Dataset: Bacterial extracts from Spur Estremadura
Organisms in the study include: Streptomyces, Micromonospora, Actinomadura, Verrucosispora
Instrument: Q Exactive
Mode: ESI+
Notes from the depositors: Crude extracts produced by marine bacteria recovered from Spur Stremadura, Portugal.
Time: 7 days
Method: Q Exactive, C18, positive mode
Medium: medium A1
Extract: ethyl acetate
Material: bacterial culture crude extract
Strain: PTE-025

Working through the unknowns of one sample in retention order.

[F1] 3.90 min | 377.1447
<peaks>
pico m/z 186.1026, int. 6 C11H12N3+
pico m/z 214.0969, int. 8 C12H12N3O+
pico m/z 229.0969, int. 5 C13H13N2O2+
pico m/z 231.1178, int. 7
pico m/z 244.0953, int. 22
pico m/z 257.1031, int. 100
pico m/z 282.0869, int. 8 C15H12N3O3+
pico m/z 360.1186, int. 12 C17H18N3O6+
pico m/z 377.1468, int. 12 C17H21N4O6+ precursor
</peaks>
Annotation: Likely Riboflavin, Cc1cc2nc3c(=O)[nH]c(=O)nc-3n(CC(O)C(O)C(O)CO)c2cc1C (C17H20N4O6, [M+H]+). Class: Pteridines and derivatives. Estimated probability 0.81.
Ranked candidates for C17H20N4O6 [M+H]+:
Riboflavin, Cc1cc2nc3c(=O)[nH]c(=O)nc-3n(CC(O)C(O)C(O)CO)c2cc1C, p=81%
something else, p=19%

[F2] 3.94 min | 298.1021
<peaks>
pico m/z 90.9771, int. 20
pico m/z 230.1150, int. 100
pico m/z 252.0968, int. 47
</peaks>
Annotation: Mass differences fit CH2O2 to 252.0968. Ranked ion formulas (unconfirmed): C12H16N3O6+, score 0.17. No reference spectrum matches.

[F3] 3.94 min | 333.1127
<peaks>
pico m/z 84.9602, int. 5
pico m/z 246.0786, int. 6 C14H8N5+
pico m/z 264.0904, int. 92 C11H14N5OS+
pico m/z 282.1010, int. 46
pico m/z 292.0853, int. 100 C12H14N5O2S+
pico m/z 310.0956, int. 21
</peaks>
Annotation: Best ion formula, uncertain: C14H17N6O2S+. Another ion of the same compound would help confirm this. Estimated probability 0.73.

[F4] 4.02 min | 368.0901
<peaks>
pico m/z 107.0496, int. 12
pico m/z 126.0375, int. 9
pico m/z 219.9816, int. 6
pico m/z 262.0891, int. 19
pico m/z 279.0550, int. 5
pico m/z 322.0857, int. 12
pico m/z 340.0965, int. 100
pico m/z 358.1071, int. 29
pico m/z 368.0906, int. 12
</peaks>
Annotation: Mass differences fit CO to 340.0965, CH2O2 to 322.0857. Ranked ion formulas (unconfirmed): C16H19FN3O2S2+, score 0.70; C15H18N3O6S+, score 0.30. The first would be C16H18FN3O2S2 as [M+H]+. Under C16H19FN3O2S2+: fragments: 340.0965 C15H19FN3OS2+, 322.0857 C15H17FN3S2+, 262.0891 C14H16NO2S+. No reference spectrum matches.

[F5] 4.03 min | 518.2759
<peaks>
pico m/z 81.0703, int. 10 C6H9+
pico m/z 91.0548, int. 9 C7H7+
pico m/z 93.0702, int. 12 C7H9+
pico m/z 95.0496, int. 19 C6H7O+
pico m/z 100.0762, int. 12 C5H10NO+
pico m/z 105.0702, int. 8 C8H9+
pico m/z 107.0498, int. 12 C7H7O+
pico m/z 107.0856, int. 10 C8H11+
pico m/z 119.0857, int. 8 C9H11+
pico m/z 131.0859, int. 8 C10H11+
pico m/z 133.0646, int. 8 C9H9O+
pico m/z 135.0801, int. 11 C9H11O+
pico m/z 143.0850, int. 9 C11H11+
pico m/z 145.1013, int. 13 C11H13+
pico m/z 147.0802, int. 8 C10H11O+
pico m/z 159.0806, int. 9 C11H11O+
pico m/z 166.0858, int. 9 C9H12NO2+
pico m/z 173.0958, int. 8 C12H13O+
pico m/z 235.0956, int. 14 C13H15O4+
pico m/z 304.6742, int. 11
pico m/z 356.0714, int. 8
pico m/z 518.2744, int. 100 C28H40NO8+ precursor
</peaks>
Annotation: Best ion formula, uncertain: C28H40NO8+. Estimated probability 0.57.

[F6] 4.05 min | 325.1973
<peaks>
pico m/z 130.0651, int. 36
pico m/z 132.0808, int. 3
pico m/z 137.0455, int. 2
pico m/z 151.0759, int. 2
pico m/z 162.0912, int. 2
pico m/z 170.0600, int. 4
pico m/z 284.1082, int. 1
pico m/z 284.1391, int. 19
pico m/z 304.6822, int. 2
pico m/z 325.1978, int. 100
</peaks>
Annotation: No confident formula. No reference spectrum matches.

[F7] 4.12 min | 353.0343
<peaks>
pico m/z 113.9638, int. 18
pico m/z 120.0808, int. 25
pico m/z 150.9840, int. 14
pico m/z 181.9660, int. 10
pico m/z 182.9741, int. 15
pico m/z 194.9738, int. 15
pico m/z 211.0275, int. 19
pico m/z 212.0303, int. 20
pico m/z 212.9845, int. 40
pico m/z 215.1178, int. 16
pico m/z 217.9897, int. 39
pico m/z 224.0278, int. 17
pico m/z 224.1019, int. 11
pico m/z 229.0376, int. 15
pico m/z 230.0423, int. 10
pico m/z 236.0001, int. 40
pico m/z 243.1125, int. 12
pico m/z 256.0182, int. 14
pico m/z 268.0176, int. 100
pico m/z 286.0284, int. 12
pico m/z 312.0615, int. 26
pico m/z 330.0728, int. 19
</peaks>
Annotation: Small ions: 120.0808 C8H10N+. Commonly read as 120.0808 (phenylalanine immonium), though other structures fit. No confident formula. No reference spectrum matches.

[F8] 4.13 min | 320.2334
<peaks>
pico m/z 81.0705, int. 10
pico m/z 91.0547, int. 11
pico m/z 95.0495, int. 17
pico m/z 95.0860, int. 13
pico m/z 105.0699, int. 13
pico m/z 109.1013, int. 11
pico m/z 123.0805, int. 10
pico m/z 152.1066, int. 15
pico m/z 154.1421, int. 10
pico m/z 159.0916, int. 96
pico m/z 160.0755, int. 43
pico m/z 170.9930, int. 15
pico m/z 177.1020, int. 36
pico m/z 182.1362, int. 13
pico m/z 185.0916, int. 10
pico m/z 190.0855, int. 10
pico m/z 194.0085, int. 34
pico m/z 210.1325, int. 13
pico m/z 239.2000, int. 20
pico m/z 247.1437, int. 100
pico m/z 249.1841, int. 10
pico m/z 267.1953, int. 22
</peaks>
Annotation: Small ions: 159.0916 C10H11N2+, 109.1013 C8H13+, 105.0699 C8H9+, 95.0860 C7H11+, 95.0495 C6H7O+, 91.0547 C7H7+, 81.0705 C6H9+. Commonly read as 159.0916 (tryptophan immonium), though other structures fit. Ranked ion formulas (unconfirmed): C18H30N3O2+, score 0.30. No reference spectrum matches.

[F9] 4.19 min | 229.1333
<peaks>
pico m/z 91.0547, int. 4 C7H7+
pico m/z 98.9846, int. 13
pico m/z 127.0156, int. 10
pico m/z 132.0809, int. 6 C9H10N+
pico m/z 141.0657, int. 8
pico m/z 155.0467, int. 6
pico m/z 156.0499, int. 6
pico m/z 159.0916, int. 100 C10H11N2+
pico m/z 160.0755, int. 10 C10H10NO+
pico m/z 164.9996, int. 5
pico m/z 169.0607, int. 9
pico m/z 183.0778, int. 4
pico m/z 184.0815, int. 11
pico m/z 211.0867, int. 5
pico m/z 229.1326, int. 33 C14H17N2O+ precursor
</peaks>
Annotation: Ion C14H17N2O+, likely [M+H]+ of C14H16N2O; structure open. Estimated probability 0.87.

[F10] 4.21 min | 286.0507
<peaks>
pico m/z 120.0808, int. 8 C8H10N+
pico m/z 130.0651, int. 100 C9H8N+
pico m/z 245.1285, int. 15
pico m/z 268.1694, int. 12
pico m/z 286.0505, int. 72 C13H13NNaO3S+ precursor
</peaks>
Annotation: Best ion formula, uncertain: C13H13NNaO3S+. Another ion of the same compound would help confirm this. Estimated probability 0.74.

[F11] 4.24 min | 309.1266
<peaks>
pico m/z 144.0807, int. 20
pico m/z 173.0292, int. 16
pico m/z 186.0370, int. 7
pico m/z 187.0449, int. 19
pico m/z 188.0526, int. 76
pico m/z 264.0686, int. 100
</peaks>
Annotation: Mass differences fit C2H7N to 264.0686. Ranked ion formulas (unconfirmed): C15H21N2O3S+, score 0.76. The first would be C15H20N2O3S as [M+H]+. Under C15H21N2O3S+: assigned ions: 264.0686 C13H14NO3S+, 188.0526 C11H10NS+, 144.0807 C10H10N+. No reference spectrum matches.

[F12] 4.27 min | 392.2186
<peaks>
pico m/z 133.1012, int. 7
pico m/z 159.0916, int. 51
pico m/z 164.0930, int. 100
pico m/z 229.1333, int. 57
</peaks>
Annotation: Small ions: 159.0916 C10H11N2+, 133.1012 C10H13+. Commonly read as 159.0916 (tryptophan immonium), though other structures fit. No confident formula. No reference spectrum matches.

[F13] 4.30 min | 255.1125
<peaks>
pico m/z 110.0603, int. 22 C6H8NO+
pico m/z 138.0549, int. 100 C7H8NO2+
pico m/z 213.1018, int. 4 C13H13N2O+
pico m/z 255.1126, int. 56 C15H15N2O2+ precursor
</peaks>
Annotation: Best ion formula, uncertain: C15H15N2O2+. This spectrum alone may not be enough to confirm it. Estimated probability 0.65.

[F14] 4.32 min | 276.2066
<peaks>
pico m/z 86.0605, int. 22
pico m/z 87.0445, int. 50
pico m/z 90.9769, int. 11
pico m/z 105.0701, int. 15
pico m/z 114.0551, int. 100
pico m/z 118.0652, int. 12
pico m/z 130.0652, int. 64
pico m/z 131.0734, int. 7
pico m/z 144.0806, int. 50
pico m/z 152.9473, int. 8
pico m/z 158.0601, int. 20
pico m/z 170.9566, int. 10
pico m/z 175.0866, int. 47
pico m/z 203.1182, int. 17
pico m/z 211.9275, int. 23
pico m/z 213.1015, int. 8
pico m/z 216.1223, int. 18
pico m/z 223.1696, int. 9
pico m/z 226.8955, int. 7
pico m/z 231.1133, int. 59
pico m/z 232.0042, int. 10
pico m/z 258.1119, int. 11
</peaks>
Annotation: Small ions: 144.0806 C10H10N+, 130.0652 C9H8N+, 118.0652 C8H8N+, 105.0701 C8H9+, 86.0605 C4H8NO+. Commonly read as 130.0652 (indole methylene), though other structures fit. No confident formula. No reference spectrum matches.

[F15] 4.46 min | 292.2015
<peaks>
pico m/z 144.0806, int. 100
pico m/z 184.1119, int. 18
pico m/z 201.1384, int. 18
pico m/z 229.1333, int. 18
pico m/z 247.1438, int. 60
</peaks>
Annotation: Mass differences fit C2H7N to 247.1438, C3H9NO2 to 201.1384. Ranked ion formulas (unconfirmed): C16H26N3O2+, score 0.85. Under C16H26N3O2+: fragments: 247.1438 C14H19N2O2+, 229.1333 C14H17N2O+, 201.1384 C13H17N2+, 184.1119 C13H14N+, 144.0806 C10H10N+. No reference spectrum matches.
